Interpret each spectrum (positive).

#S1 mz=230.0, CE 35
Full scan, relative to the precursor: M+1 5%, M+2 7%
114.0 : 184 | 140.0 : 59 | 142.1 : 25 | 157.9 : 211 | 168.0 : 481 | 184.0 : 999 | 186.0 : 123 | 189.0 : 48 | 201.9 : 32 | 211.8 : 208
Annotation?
Likely inorganic or metal-containing ion. (p = 0.65). It comes off at 7.8 min.

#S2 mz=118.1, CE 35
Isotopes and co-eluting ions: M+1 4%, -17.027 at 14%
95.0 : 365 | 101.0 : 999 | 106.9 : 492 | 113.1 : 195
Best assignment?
Best ion formula, uncertain: C5H12NO2+. It comes off at 7.5 min.

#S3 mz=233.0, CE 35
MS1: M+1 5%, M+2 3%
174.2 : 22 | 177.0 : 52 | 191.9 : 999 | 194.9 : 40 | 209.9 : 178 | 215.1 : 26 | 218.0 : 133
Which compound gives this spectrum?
Likely inorganic or metal-containing ion. (p = 0.80). It comes off at 8.2 min.

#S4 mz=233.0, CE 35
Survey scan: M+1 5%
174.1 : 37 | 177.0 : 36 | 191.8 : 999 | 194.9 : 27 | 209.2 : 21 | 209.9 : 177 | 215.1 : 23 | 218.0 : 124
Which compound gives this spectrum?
Likely inorganic or metal-containing ion. A better scan would help confirm this. (p = 0.78). It comes off at 7.9 min.

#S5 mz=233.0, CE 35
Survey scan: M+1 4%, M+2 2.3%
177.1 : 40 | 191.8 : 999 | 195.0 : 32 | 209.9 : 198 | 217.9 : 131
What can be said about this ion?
Likely inorganic or metal-containing ion. A better scan would help confirm this. (p = 0.78). It comes off at 8.1 min.

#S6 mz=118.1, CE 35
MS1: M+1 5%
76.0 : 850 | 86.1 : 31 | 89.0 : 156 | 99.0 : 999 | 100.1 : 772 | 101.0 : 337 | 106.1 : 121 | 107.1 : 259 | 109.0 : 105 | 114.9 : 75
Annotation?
Best ion formula, uncertain: C5H12NO2+. It comes off at 8.0 min.

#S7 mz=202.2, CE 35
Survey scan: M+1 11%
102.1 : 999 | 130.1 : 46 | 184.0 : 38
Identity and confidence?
Best ion formula, uncertain: C11H24NO2+. It comes off at 7.6 min.

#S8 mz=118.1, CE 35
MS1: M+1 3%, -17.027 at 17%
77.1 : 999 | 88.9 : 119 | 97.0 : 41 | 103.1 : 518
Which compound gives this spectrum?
Best ion formula, uncertain: C5H12NO2+. It comes off at 7.4 min.

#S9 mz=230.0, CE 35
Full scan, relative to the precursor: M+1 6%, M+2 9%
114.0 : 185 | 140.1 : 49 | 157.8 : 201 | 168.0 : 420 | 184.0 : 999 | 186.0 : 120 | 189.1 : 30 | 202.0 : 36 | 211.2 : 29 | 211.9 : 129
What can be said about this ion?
Likely inorganic or metal-containing ion. A better scan would help confirm this. (p = 0.78). It comes off at 7.8 min.

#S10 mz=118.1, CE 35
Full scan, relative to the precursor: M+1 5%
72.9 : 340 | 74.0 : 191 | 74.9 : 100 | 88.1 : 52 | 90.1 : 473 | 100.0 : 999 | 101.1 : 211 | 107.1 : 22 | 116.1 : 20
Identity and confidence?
Best ion formula, uncertain: C5H12NO2+. It comes off at 8.2 min.

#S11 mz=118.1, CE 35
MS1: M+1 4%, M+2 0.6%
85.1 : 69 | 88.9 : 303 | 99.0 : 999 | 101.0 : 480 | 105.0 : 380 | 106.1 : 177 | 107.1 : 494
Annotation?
Best ion formula, uncertain: C5H12NO2+. It comes off at 8.0 min.

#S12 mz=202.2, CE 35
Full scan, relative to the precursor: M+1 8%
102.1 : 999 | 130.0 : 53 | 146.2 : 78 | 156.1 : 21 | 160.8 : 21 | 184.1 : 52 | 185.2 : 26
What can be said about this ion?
Best ion formula, uncertain: C11H24NO2+. A better scan would help confirm this. It comes off at 7.7 min.

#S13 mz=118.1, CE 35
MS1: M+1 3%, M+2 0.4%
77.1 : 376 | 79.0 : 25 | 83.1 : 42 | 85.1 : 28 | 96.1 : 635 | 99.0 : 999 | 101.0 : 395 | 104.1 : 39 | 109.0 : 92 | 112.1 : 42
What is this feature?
Best ion formula, uncertain: C5H12NO2+. A better scan would help confirm this. It comes off at 7.9 min.

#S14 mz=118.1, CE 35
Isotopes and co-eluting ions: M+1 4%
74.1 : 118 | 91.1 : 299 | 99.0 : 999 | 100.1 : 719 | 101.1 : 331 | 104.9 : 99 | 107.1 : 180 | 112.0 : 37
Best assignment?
Best ion formula, uncertain: C5H12NO2+. It comes off at 8.1 min.

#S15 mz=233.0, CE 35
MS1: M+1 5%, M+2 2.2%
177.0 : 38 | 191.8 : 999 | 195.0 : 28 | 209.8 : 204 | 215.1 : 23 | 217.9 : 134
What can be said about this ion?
Likely inorganic or metal-containing ion. A better scan would help confirm this. (p = 0.78). It comes off at 7.9 min.

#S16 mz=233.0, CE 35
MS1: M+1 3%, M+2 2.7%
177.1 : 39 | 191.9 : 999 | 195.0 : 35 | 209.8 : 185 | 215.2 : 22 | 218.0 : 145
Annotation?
Likely inorganic or metal-containing ion. (p = 0.80). It comes off at 8.1 min.

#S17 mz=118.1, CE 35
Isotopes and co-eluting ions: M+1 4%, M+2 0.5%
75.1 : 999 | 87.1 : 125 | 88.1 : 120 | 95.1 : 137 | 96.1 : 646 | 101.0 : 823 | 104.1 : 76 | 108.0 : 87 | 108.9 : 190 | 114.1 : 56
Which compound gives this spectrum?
Best ion formula, uncertain: C5H12NO2+. It comes off at 7.9 min.

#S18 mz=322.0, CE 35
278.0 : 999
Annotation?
Likely inorganic or metal-containing ion. (p = 0.65). It comes off at 8.1 min.

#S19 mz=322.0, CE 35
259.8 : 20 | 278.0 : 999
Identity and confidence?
Likely inorganic or metal-containing ion. (p = 0.65). It comes off at 8.0 min.

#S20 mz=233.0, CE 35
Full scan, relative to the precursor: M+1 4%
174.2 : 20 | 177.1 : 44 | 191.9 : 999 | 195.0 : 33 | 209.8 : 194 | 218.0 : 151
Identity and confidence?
Likely inorganic or metal-containing ion. A better scan would help confirm this. (p = 0.78). It comes off at 7.8 min.

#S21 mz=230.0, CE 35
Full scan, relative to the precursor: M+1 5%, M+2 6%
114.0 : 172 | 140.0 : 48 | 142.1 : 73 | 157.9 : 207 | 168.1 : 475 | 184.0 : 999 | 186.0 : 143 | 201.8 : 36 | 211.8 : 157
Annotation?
Likely inorganic or metal-containing ion. (p = 0.65). It comes off at 7.5 min.

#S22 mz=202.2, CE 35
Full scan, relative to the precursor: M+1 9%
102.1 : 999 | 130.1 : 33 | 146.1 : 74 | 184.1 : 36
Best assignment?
Best ion formula, uncertain: C11H24NO2+. A better scan would help confirm this. It comes off at 7.6 min.

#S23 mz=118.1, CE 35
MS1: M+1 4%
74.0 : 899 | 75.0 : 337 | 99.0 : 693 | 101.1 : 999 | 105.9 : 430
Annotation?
Best ion formula, uncertain: C5H12NO2+. A better scan would help confirm this. It comes off at 7.8 min.

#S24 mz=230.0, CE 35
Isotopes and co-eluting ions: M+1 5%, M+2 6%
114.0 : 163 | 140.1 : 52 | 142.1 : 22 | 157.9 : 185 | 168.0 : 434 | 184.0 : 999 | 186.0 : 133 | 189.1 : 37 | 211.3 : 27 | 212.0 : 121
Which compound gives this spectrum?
Likely inorganic or metal-containing ion. (p = 0.65). It comes off at 7.7 min.

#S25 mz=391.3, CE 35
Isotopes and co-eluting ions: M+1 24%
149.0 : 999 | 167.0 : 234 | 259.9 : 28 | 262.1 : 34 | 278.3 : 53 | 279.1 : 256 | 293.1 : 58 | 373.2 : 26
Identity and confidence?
Likely siloxane background ion. A better scan would help confirm this. (p = 0.93). It comes off at 7.5 min.

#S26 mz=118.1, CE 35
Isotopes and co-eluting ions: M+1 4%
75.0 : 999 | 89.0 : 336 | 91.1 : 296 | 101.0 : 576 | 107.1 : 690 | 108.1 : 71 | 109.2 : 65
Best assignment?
Best ion formula, uncertain: C5H12NO2+. It comes off at 8.1 min.

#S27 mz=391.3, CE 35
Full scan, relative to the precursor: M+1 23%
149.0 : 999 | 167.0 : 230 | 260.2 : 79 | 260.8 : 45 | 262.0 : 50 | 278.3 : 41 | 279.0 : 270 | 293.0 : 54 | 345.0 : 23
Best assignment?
Likely siloxane background ion. A better scan would help confirm this. (p = 0.93). It comes off at 7.4 min.

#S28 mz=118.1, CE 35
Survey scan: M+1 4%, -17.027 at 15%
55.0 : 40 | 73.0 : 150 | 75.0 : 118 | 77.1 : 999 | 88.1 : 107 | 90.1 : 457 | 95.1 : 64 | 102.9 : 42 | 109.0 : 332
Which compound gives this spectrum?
Best ion formula, uncertain: C5H12NO2+. It comes off at 7.6 min.

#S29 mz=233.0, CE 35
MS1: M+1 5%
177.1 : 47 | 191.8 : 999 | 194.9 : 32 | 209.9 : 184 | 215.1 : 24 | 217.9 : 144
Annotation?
Likely inorganic or metal-containing ion. (p = 0.65). It comes off at 7.8 min.

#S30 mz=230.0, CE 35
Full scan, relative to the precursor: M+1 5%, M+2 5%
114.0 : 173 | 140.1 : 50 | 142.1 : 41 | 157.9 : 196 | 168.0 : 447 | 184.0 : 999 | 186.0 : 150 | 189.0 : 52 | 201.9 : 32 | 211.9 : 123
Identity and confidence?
Likely inorganic or metal-containing ion. (p = 0.65). It comes off at 7.5 min.

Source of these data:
Listed for the study as a whole: Physcomitrium patens, blank sample
Mass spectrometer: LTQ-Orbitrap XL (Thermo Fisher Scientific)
Run details: strain: Gransden; tissue: gametophore; treatment: 18O treatment
Data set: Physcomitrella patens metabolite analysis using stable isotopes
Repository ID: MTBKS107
